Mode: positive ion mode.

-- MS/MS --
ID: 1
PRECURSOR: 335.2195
335.2193 : 999 <C18H32NaO4+ precursor>
67.0551 : 71 <C5H7+>
81.0706 : 69 <C6H9+>
95.0861 : 53 <C7H11+>
79.0548 : 38 <C6H7+>
80.9485 : 35
93.0705 : 35 <C7H9+>
107.0858 : 27 <C8H11+>
55.0551 : 24 <C4H7+>
69.0705 : 20 <C5H9+>
91.0550 : 20 <C7H7+>
164.9202 : 19
105.0701 : 17 <C8H9+>
119.0861 : 17 <C9H11+>
121.1014 : 17 <C9H13+>
135.1171 : 17 <C10H15+>
243.2103 : 17 <C18H27+ (H5NaO4 lost)>
131.0857 : 14 <C10H11+>
123.1169 : 11 <C9H15+>
147.1175 : 11 <C11H15+>
261.2200 : 11 <C16H30NaO+ (C2H2O3 lost)>
309.8173 : 11
Result: Likely formula C18H32O4 ([M+Na]+, ion C18H32NaO4+). (p = 0.74). CE 27.5.

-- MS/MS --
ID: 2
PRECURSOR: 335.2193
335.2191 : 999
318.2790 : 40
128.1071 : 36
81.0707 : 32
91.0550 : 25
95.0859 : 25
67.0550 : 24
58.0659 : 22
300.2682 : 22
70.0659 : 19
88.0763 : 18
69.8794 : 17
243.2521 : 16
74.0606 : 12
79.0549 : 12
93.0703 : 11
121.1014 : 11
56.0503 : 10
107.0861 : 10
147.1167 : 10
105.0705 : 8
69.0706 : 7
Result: Small ions: 128.1071 C7H14NO+, 121.1014 C9H13+, 107.0861 C8H11+, 105.0705 C8H9+, 95.0859 C7H11+, 93.0703 C7H9+, 88.0763 C4H10NO+, 79.0549 C6H7+, 74.0606 C3H8NO+, 69.0706 C5H9+. Formula: undetermined. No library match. CE 27.5.

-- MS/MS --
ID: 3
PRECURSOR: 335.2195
335.2195 : 999 <C18H32NaO4+ precursor>
67.0551 : 45 <C5H7+>
93.0705 : 44 <C7H9+>
81.0707 : 43 <C6H9+>
95.0861 : 41 <C7H11+>
79.0550 : 28 <C6H7+>
105.0706 : 20 <C8H9+>
91.0549 : 18 <C7H7+>
121.1015 : 17 <C9H13+>
107.0860 : 15 <C8H11+>
55.0551 : 14 <C4H7+>
109.1018 : 12 <C8H13+>
159.1177 : 12 <C12H15+>
57.0344 : 9 <C3H5O+>
241.1018 : 9
202.0896 : 8
Result: Likely formula C18H32O4 ([M+Na]+, ion C18H32NaO4+). (p = 0.74). CE 27.5.

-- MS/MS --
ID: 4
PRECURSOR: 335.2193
335.2193 : 999 <C18H32NaO4+ precursor>
67.0549 : 110 <C5H7+>
81.0707 : 81 <C6H9+>
95.0861 : 74 <C7H11+>
80.9485 : 73
79.0549 : 56 <C6H7+>
93.0705 : 47 <C7H9+>
91.0549 : 45 <C7H7+>
164.9209 : 41
121.1014 : 35 <C9H13+>
107.0863 : 32 <C8H11+>
109.1017 : 29 <C8H13+>
201.7622 : 27
Result: Likely formula C18H32O4 ([M+Na]+, ion C18H32NaO4+). (p = 0.70). CE 27.5.

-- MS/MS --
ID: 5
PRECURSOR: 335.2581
335.2580 : 999 <C21H35O3+ precursor>
67.0551 : 991 <C5H7+>
81.0706 : 897 <C6H9+>
95.0861 : 780 <C7H11+>
79.0549 : 581 <C6H7+>
93.0704 : 577 <C7H9+>
107.0859 : 339 <C8H11+>
109.1015 : 316 <C8H13+>
91.0548 : 268 <C7H7+>
55.0551 : 252 <C4H7+>
121.1014 : 248 <C9H13+>
57.0344 : 246 <C3H5O+>
69.0707 : 231 <C5H9+>
105.0703 : 195 <C8H9+>
135.1169 : 190 <C10H15+>
131.0857 : 142 <C10H11+>
261.2213 : 132 <C18H29O+ (C3H6O2 lost)>
133.1012 : 130 <C10H13+>
119.0858 : 129 <C9H11+>
123.1170 : 127 <C9H15+>
83.0862 : 118 <C6H11+>
149.1327 : 98 <C11H17+>
Result: Tentatively the lipid MG 18:3 (C21H36O4, [M+H-H2O]+). (p = 0.60). CE 27.5.

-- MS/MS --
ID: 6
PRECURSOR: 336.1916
143.1180 : 999 <C7H15N2O+>
86.0971 : 859 <C5H12N+>
120.0810 : 798 <C8H10N+>
166.0864 : 290 <C9H12NO2+>
100.1126 : 223 <C6H14N+>
75.0561 : 217 <C2H7N2O+>
209.1650 : 177 <C12H21N2O+>
171.1129 : 176 <C8H15N2O2+>
69.0707 : 86 <C5H9+>
55.0552 : 84 <C4H7+>
82.0658 : 61 <C5H8N+>
83.0861 : 61 <C6H11+>
139.0863 : 43 <C7H11N2O+>
Result: Tentatively Gly-Leu-Phe, CC(C)CC(NC(=O)CN)C(=O)NC(Cc1ccccc1)C(=O)O or a related isomer (C17H25N3O4, [M+H]+). (p = 0.51). CE 27.5.
Possible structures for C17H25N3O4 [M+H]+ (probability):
Gly-Leu-Phe, CC(C)CC(NC(=O)CN)C(=O)NC(Cc1ccccc1)C(=O)O 29%
Gly-Phe-Leu, CC(C)CC(NC(=O)C(Cc1ccccc1)NC(=O)CN)C(=O)O 5%
Gly-Phe-Ile, CCC(C)C(NC(=O)C(Cc1ccccc1)NC(=O)CN)C(=O)O 5%
Gly-Ile-Phe, CCC(C)C(NC(=O)CN)C(=O)NC(Cc1ccccc1)C(=O)O 5%
none of these 56%

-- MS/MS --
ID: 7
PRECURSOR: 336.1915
120.0810 : 999 <C8H10N+>
177.1023 : 490 <C10H13N2O+>
86.0971 : 138 <C5H12N+>
205.0974 : 74 <C11H13N2O2+>
132.1020 : 50 <C6H14NO2+>
Result: Likely formula C17H25N3O4 ([M+H]+, ion C17H26N3O4+). (p = 1.00). CE 27.5.
Possible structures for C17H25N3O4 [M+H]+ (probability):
Gly-Phe-Leu, CC(C)CC(NC(=O)C(Cc1ccccc1)NC(=O)CN)C(=O)O 20%
Gly-Phe-Ile, CCC(C)C(NC(=O)C(Cc1ccccc1)NC(=O)CN)C(=O)O 6%
Phe-Gly-Leu, CC(C)CC(NC(=O)CNC(=O)C(N)Cc1ccccc1)C(=O)O 3%
none of these 71%

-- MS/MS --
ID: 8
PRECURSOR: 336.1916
120.0810 : 999 <C8H10N+>
86.0970 : 557 <C5H12N+>
233.1648 : 286 <C14H21N2O+>
84.0450 : 115 <C4H6NO+>
223.1079 : 55 <C11H15N2O3+>
261.1599 : 54 <C15H21N2O2+ (C2H5NO2 lost)>
70.0659 : 48 <C4H8N+>
189.1235 : 40 <C8H17N2O3+>
Result: Tentatively Leu-Phe-Gly, CC(C)CC(N)C(=O)NC(Cc1ccccc1)C(=O)NCC(=O)O or a related isomer (C17H25N3O4, [M+H]+). Class: Polypeptides. (p = 0.52). CE 27.5.
Possible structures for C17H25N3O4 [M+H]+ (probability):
Leu-Phe-Gly, CC(C)CC(N)C(=O)NC(Cc1ccccc1)C(=O)NCC(=O)O 38%
Ile-Phe-Gly, CCC(C)C(N)C(=O)NC(Cc1ccccc1)C(=O)NCC(=O)O 7%
none of these 55%
